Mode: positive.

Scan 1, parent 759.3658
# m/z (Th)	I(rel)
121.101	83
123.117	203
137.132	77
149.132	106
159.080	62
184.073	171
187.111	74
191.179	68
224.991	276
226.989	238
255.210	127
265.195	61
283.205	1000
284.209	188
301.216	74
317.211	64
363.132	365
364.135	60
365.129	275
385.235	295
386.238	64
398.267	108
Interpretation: Fragments with one fitting formula: 149.132 C11H17+, 137.132 C10H17+, 123.117 C9H15+, 121.101 C9H13+. RT 12.7 min.

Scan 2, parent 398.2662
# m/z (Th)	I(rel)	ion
70.065	54	C4H8N+
91.054	44	C7H7+
93.069	41	C7H9+
95.085	49	C7H11+
105.070	45	C8H9+
107.085	44	C8H11+
116.070	303	C5H10NO2+
119.085	56	C9H11+
131.049	55	C9H7O+
133.101	58	C10H13+
147.117	99	C11H15+
245.190	44	C17H25O+ loss of C6H12NNaO2
360.254	53	C22H34NO3+ loss of CH3Na
396.230	90
398.266	1000	precursor
Interpretation: C23H37NNaO3+; most likely C23H37NO3 as [M+Na]+. No structure assigned. This ion alone may not settle the call. RT 12.8 min.

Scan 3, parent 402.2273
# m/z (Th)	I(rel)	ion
81.070	33	C6H9+
95.085	69	C7H11+
107.085	44	C8H11+
109.101	66	C8H13+
121.102	38	C9H13+
161.059	35	C10H9O2+
163.147	41	C12H19+
178.050	68	C9H8NO3+
186.055	69	C11H8NO2+
189.055	229	C11H9O3+
190.053	34
191.180	54	C14H23+
204.065	175	C11H10NO3+ loss of C12H22O2
218.082	52	C12H12NO3+ loss of C11H20O2
222.075	38	C11H12NO4+ loss of C12H20O
232.061	128	C12H10NO4+ loss of C11H22O
236.092	88	C12H14NO4+ loss of C11H18O
246.076	54	C13H12NO4+ loss of C10H20O
327.195	41	C21H27O3+ loss of C2H5NO2
374.233	72	C22H32NO4+ loss of CO
400.219	48
402.228	1000	precursor
Interpretation: C23H32NO5+; most likely C23H31NO5 as [M+H]+. No structure assigned. RT 12.5 min.

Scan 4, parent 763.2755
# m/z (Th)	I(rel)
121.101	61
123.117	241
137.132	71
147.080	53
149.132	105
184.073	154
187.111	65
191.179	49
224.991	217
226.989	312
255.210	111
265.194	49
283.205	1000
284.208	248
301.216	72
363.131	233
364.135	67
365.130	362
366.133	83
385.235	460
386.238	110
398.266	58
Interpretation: Fragments with one fitting formula: 149.132 C11H17+, 137.132 C10H17+, 123.117 C9H15+, 121.101 C9H13+. RT 12.7 min.

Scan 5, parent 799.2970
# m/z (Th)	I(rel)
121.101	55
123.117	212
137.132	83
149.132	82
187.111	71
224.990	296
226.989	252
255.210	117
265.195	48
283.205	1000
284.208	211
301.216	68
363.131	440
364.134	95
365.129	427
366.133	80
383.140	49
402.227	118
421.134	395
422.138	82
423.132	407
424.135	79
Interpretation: Fragments with one fitting formula: 149.132 C11H17+, 137.132 C10H17+, 123.117 C9H15+, 121.101 C9H13+. RT 12.7 min.

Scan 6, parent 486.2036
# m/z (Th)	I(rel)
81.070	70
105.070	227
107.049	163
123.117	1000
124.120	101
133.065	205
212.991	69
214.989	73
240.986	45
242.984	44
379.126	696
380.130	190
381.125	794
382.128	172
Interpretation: Fragments with one fitting formula: 123.117 C9H15+, 105.070 C8H9+, 81.070 C6H9+. RT 13.2 min.

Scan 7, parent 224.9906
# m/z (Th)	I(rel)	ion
91.054	203	C7H7+ loss of C3H3BrO
103.053	89	C8H7+ loss of C2H3BrO
115.054	260	C9H7+ loss of CH3BrO
116.059	48
117.069	1000	C9H9+ loss of CHBrO
118.077	894
119.081	76
131.049	140	C9H7O+ loss of CH3Br
145.064	793	C10H9O+ loss of HBr
146.070	135
164.070	47
196.996	152	C9H10Br+ loss of CO
198.994	134
224.990	644	precursor
Interpretation: C10H10BrO+; most likely C10H9BrO as [M+H]+. No structure assigned. RT 12.7 min.

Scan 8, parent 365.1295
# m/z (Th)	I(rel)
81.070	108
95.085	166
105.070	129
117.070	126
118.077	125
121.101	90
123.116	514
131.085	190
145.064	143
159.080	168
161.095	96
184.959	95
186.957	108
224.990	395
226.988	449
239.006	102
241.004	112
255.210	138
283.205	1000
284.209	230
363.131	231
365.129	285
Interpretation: Fragments with one fitting formula: 131.085 C10H11+, 123.116 C9H15+, 121.101 C9H13+, 117.070 C9H9+, 105.070 C8H9+, 95.085 C7H11+, 81.070 C6H9+. RT 12.7 min.

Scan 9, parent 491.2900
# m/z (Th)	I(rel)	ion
95.085	65	C7H11+
107.086	48	C8H11+
109.101	43	C8H13+
119.085	63	C9H11+
121.101	42	C9H13+
137.097	41	C9H13O+
144.080	1000	C10H10N+
145.084	104
163.147	60	C12H19+
267.174	83	C19H23O+
285.185	79	C19H25O2+
295.170	91	C20H23O2+ loss of C10H16N2O2
313.180	123	C20H25O3+ loss of C10H14N2O
373.200	42
489.316	49
491.291	646	precursor
Interpretation: Ion formula probably C30H39N2O4+. RT 12.8 min.

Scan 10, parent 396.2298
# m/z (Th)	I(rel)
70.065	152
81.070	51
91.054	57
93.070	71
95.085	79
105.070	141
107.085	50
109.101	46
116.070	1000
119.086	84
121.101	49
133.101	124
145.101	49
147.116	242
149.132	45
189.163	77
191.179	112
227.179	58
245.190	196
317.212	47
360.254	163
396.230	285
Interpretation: Neutral losses: HCl to 360.254. Fragments with one fitting formula: 147.116 C11H15+, 133.101 C10H13+, 119.086 C9H11+, 116.070 C5H10NO2+, 107.085 C8H11+, 105.070 C8H9+, 95.085 C7H11+, 93.070 C7H9+, 91.054 C7H7+, 81.070 C6H9+, 70.065 C4H8N+. Commonly read as 70.065 (proline immonium), though other structures fit. Formula candidates: C21H35NO4P+ 0.45. RT 12.6 min.

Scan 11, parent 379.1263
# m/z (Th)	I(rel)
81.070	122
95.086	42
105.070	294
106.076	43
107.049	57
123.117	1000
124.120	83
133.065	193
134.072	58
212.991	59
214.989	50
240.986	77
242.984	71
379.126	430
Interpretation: Fragments with one fitting formula: 123.117 C9H15+, 105.070 C8H9+, 81.070 C6H9+. RT 13.2 min.

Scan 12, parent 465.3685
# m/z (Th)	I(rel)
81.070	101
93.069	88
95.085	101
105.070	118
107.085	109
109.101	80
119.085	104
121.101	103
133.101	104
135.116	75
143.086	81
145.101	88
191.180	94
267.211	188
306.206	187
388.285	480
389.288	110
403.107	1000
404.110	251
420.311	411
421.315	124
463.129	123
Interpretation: Neutral losses: C2H7N to 420.311. Fragments with one fitting formula: 145.101 C11H13+, 143.086 C11H11+, 133.101 C10H13+, 121.101 C9H13+, 119.085 C9H11+, 109.101 C8H13+, 107.085 C8H11+, 105.070 C8H9+, 95.085 C7H11+, 93.069 C7H9+, 81.070 C6H9+. RT 13.1 min.

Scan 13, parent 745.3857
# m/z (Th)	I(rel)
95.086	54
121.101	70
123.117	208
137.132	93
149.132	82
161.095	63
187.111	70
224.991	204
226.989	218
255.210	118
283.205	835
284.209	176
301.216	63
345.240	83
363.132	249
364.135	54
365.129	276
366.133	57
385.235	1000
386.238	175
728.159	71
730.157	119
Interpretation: Fragments with one fitting formula: 149.132 C11H17+, 137.132 C10H17+, 123.117 C9H15+, 121.101 C9H13+, 95.086 C7H11+. RT 12.9 min.

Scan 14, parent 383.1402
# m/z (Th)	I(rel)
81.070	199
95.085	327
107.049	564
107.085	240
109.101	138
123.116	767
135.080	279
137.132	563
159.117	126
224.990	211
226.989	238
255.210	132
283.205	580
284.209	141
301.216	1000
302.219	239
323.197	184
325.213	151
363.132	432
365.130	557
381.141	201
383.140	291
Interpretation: Neutral losses: H2O to 365.130. Fragments with one fitting formula: 159.117 C12H15+, 137.132 C10H17+, 123.116 C9H15+, 109.101 C8H13+, 107.085 C8H11+, 95.085 C7H11+, 81.070 C6H9+. RT 12.7 min.

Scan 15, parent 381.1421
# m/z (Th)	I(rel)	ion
81.070	166	C6H9+
95.086	328	C7H11+
105.070	145	C8H9+
107.049	578	C7H7O+
107.085	239	C8H11+
109.101	162	C8H13+
121.101	150	C9H13+
123.117	711	C9H15+
135.080	285	C9H11O+
137.132	537	C10H17+
149.132	161	C11H17+
224.991	225	C10H10BrO+ loss of C10H20O
226.989	206
255.211	144	C19H27+ loss of CH3BrO2
283.206	577	C20H27O+ loss of H3BrO
301.216	1000	C20H29O2+ loss of HBr
302.219	187
303.232	198
323.199	158
363.132	462	C20H28BrO+ loss of H2O
365.130	427
381.142	238	precursor
Interpretation: C20H30BrO2+; most likely C20H29BrO2 as [M+H]+. No structure assigned. RT 12.6 min.

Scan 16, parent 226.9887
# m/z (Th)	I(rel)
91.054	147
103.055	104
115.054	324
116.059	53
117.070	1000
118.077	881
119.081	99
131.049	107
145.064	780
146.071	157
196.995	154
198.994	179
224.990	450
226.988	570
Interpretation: Neutral losses: CO to 198.994. RT 12.7 min.

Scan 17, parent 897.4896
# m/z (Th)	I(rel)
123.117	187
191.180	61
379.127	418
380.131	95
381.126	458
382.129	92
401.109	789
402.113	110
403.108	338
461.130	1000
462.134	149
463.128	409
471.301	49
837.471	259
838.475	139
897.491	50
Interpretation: Neutral losses: C2H4O2 to 837.471. Fragments with one fitting formula: 123.117 C9H15+. RT 13.2 min.

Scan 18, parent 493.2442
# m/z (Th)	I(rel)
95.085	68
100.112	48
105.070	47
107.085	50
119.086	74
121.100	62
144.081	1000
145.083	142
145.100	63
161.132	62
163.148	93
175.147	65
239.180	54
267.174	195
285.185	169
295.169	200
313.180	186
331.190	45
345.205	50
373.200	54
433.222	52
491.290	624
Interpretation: Neutral losses: C6H12O6 to 313.180. Fragments with one fitting formula: 163.148 C12H19+, 161.132 C12H17+, 144.081 C10H10N+, 119.086 C9H11+, 95.085 C7H11+. RT 12.8 min.

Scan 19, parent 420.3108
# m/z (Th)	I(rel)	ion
79.054	134	C6H7+
81.070	177	C6H9+
83.085	121	C6H11+
91.054	133	C7H7+
93.070	209	C7H9+
95.085	241	C7H11+
105.069	146	C8H9+
107.085	200	C8H11+
109.101	137	C8H13+
116.070	156	C5H10NO2+
119.085	132	C9H11+
121.101	164	C9H13+
133.101	146	C10H13+
135.116	99	C10H15+
147.117	120	C11H15+
245.226	126	C18H29+ loss of C7H13NO4
273.221	172	C19H29O+ loss of C6H13NO3
306.206	479	C18H28NO3+ loss of C7H14O
307.210	94
388.284	1000	C24H38NO3+ loss of CH4O
389.287	273
420.310	225	precursor
Interpretation: C25H42NO4+; most likely C25H41NO4 as [M+H]+. No structure assigned. RT 13.1 min.

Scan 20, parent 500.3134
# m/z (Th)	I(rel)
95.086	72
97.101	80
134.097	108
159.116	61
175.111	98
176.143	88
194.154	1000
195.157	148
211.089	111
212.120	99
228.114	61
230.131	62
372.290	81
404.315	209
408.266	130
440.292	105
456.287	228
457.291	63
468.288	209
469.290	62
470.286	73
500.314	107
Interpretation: Neutral losses: CH4O to 468.288, C2H4O2 to 440.292. Fragments with one fitting formula: 159.116 C12H15+, 134.097 C9H12N+, 97.101 C7H13+, 95.086 C7H11+. RT 12.5 min.

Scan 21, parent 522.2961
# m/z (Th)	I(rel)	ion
134.096	76	C9H12N+
338.268	54
461.113	53
462.274	271	C31H37NNaO+ loss of C2H4O2
463.279	71
464.274	73
522.295	1000	precursor
Interpretation: Ion formula probably C33H41NNaO3+. This ion alone may not settle the call. RT 12.6 min.

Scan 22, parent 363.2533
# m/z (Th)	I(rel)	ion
81.070	165	C6H9+
95.086	297	C7H11+
105.069	210	C8H9+
107.085	221	C8H11+
109.101	256	C8H13+
119.086	245	C9H11+
121.101	166	C9H13+
123.117	561	C9H15+
131.085	222	C10H11+
133.101	248	C10H13+
137.132	155	C10H17+
147.117	190	C11H15+
159.117	164	C12H15+
161.132	156	C12H17+
173.132	205	C13H17+ loss of C9H18O4
224.990	379
226.988	375
243.211	178	C18H27+ loss of C4H8O4
283.205	1000	C20H27O+ loss of C2H8O3
284.209	181
303.232	929	C20H31O2+ loss of C2H4O2
363.251	192	precursor
Interpretation: C22H35O4+; most likely C22H34O4 as [M+H]+. No structure assigned. RT 12.6 min.

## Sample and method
Organism or sample type: Dendrilla (sponge)
Sample: material: frozen sponge tissue; setting: Solomon Islands; extract: dichloromethane-methanol (1:1); method: C18 reversed phase, positive ESI, Bruker ImpactII Qq-TOF
Title: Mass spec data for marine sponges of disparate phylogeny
